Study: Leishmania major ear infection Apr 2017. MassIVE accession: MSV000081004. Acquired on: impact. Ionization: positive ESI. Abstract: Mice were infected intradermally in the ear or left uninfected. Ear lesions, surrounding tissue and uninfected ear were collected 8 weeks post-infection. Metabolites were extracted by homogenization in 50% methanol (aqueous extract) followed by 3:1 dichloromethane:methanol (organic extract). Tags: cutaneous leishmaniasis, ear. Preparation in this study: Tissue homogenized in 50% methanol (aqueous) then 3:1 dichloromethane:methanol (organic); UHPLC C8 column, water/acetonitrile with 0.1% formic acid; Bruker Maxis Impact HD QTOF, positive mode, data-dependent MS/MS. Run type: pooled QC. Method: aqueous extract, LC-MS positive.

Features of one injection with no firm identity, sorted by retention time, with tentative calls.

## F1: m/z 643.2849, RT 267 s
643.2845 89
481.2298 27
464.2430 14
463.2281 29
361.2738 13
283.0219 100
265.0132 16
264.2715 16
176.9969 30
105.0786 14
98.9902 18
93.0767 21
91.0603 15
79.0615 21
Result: Tentatively the lipid LPI 20:4 (C29H49O12P, [M+Na]+). Another ion of the same compound would help confirm this. (p = 0.60).
Assigned peaks: 643.2845 C29H49NaO12P+ precursor; 463.2281 C23H37NaO6P+ (loss of C6H12O6)

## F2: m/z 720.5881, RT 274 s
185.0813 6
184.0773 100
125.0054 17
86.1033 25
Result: Likely the lipid PC O-32:0 (C40H82NO7P, [M+H]+). (p = 0.90).
Assigned peaks: 184.0773 C12H10NO+

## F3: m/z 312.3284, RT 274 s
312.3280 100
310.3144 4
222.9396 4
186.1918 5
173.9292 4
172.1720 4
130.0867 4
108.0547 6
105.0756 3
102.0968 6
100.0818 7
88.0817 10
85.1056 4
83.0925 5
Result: Ion formula probably C20H42NO+. This spectrum alone may not be enough to confirm it.

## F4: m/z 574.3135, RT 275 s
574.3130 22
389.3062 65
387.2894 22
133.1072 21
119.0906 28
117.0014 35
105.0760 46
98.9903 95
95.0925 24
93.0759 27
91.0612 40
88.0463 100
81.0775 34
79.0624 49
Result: Ion formula probably C28H49NO9P+.

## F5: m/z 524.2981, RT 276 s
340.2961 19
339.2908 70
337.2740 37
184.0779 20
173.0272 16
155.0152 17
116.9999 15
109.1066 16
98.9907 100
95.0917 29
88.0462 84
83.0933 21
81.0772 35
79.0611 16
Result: The ion is C24H47NO9P+. Some main peaks are unassigned, so the spectrum may be mixed.

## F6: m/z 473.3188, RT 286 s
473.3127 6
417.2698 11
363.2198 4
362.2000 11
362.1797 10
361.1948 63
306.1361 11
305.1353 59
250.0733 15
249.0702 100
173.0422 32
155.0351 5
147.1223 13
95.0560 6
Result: Formula candidates: C28H45N2O2S+ (72% of fragment height).

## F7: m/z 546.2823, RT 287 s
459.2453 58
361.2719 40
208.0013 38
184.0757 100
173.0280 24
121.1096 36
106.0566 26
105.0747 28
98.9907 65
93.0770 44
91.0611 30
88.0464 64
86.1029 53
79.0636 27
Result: Ion formula probably C26H45NO9P+. This scan alone may not settle the call.

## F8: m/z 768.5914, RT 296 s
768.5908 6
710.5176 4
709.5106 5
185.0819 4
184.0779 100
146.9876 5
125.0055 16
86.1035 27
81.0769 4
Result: Likely the lipid PC O-36:4 (C44H82NO7P, [M+H]+). (p = 0.77).
Assigned peaks: 768.5908 C44H83NO7P+ precursor; 710.5176 C40H73NO7P+ (loss of C4H10); 184.0779 C12H10NO+

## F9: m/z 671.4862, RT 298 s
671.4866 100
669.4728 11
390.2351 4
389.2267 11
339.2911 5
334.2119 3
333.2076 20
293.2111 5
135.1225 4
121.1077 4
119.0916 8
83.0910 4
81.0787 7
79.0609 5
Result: Ion formula probably C39H68NaO7+. Another ion of the same compound would help confirm this.

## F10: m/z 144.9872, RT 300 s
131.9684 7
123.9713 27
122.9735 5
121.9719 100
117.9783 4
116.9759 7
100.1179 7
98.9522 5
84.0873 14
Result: Likely inorganic or metal-containing ion. (p = 0.80)

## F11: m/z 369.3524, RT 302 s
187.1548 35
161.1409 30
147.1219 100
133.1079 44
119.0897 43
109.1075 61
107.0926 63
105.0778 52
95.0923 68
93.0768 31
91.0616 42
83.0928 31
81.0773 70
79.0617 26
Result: Not annotated.

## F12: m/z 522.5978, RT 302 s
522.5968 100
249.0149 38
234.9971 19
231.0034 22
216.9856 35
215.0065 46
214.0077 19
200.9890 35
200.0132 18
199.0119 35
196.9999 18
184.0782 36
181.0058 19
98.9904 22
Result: Ion formula probably C36H76N+. Some main peaks are unassigned, so the spectrum may be mixed.

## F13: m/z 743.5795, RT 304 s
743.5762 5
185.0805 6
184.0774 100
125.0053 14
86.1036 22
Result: Likely the lipid PC O-34:3 (C42H80NO7P, [M+H]+). What was isolated is the M+1 isotope of that ion. (p = 0.70)

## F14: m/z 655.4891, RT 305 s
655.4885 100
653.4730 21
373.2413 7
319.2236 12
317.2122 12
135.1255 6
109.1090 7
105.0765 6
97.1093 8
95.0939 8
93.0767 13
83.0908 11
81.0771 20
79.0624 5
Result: Ion formula probably C39H68NaO6+. This spectrum alone may not be enough to confirm it.

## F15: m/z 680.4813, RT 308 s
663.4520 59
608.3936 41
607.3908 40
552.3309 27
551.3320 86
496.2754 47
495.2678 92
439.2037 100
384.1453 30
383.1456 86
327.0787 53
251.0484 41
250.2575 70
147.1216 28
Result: Ion formula probably C42H67NO4P+. (p = 0.71).
Assigned peaks: 663.4520 C42H64O4P+ (loss of NH3); 608.3936 C37H55NO4P+ (loss of C5H12); 607.3908 C38H56O4P+ (loss of C4H11N); 552.3309 C33H47NO4P+ (loss of C9H20); 551.3320 C34H48O4P+ (loss of C8H19N); 495.2678 C30H40O4P+ (loss of C12H27N); 439.2037 C26H32O4P+; 383.1456 C22H24O4P+; 327.0787 C18H16O4P+
